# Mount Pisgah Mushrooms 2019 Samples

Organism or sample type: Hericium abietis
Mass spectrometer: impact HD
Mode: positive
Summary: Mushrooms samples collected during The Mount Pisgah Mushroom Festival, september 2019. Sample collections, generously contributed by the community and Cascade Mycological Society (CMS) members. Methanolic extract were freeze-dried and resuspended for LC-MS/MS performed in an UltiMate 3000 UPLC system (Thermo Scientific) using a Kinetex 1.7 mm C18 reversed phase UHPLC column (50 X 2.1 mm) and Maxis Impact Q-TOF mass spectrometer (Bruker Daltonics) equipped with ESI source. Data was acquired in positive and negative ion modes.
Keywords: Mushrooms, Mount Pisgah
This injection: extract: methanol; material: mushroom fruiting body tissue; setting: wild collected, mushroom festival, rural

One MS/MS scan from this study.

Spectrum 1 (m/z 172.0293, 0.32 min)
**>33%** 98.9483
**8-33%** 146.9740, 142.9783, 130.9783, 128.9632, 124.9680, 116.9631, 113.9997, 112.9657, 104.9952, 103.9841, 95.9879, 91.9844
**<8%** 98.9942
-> Likely inorganic or metal-containing ion.
